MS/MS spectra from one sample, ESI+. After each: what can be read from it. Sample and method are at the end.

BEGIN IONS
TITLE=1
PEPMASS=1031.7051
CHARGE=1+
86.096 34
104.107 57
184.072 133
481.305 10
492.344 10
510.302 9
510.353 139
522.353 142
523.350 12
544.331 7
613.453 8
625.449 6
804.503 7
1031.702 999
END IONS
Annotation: Small ions: 104.107 C5H14NO+, 86.096 C5H12N+. Often a marker: 104.107 (choline); isomers are possible.

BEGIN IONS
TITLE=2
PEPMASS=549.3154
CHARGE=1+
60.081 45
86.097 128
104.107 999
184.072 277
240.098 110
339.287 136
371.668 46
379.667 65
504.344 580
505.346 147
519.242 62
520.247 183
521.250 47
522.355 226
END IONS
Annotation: Small ions: 104.107 C5H14NO+, 86.097 C5H12N+. Often a marker: 104.107 (choline); isomers are possible.

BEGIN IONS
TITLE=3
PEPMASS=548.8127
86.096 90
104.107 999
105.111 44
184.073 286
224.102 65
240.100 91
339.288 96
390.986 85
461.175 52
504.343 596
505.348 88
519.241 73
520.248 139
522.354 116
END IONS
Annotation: Small ions: 104.107 C5H14NO+, 86.096 C5H12N+. Often a marker: 104.107 (choline); isomers are possible.

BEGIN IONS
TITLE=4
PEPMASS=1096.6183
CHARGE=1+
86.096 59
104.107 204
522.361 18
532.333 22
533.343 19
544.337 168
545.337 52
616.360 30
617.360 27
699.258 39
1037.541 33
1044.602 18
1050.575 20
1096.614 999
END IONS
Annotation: Neutral losses: C3H9N to 1037.541. Small ions: 104.107 C5H14NO+, 86.096 C5H12N+. Often a marker: 104.107 (choline), 86.096 (leucine or isoleucine immonium); isomers are possible.

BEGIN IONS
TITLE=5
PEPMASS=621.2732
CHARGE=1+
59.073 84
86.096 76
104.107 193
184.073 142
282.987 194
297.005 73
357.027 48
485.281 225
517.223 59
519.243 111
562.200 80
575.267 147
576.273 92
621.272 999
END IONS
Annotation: Neutral losses: CH2O2 to 575.267, C3H9N to 562.200. Small ions: 104.107 C5H14NO+, 86.096 C5H12N+. Often a marker: 104.107 (choline); isomers are possible.

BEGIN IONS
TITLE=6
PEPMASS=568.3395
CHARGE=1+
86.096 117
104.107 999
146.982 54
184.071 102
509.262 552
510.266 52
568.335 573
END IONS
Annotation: C28H52NNaO7P+; most likely C28H52NO7P as [M+Na]+. No structure assigned.
Peak assignments: 86.096 C5H12N+; 104.107 C5H14NO+; 146.982 C2H5NaO4P+; 509.262 C25H43NaO7P+ (C3H9N lost); 568.335 C28H52NNaO7P+ precursor

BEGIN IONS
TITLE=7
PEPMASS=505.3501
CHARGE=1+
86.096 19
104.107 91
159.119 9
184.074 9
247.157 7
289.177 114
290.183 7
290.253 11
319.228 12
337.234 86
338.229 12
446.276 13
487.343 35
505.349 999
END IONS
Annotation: Neutral losses: C3H9N to 446.276. Small ions: 104.107 C5H14NO+, 86.096 C5H12N+. Often a marker: 104.107 (choline); isomers are possible.

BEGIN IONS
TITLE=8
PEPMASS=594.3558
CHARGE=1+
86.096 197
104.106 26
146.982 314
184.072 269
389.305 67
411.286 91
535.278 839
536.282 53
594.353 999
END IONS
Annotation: Tentatively the lipid LPC 22:4 (C30H54NO7P, [M+Na]+).
Peak assignments: 86.096 C5H12N+; 146.982 C2H5NaO4P+; 389.305 C25H41O3+; 535.278 C27H45NaO7P+ (C3H9N lost); 594.353 C30H54NNaO7P+ precursor

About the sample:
Sample origin: Homo sapiens
Instrument: 6545 Q-TOF LC/MS
Data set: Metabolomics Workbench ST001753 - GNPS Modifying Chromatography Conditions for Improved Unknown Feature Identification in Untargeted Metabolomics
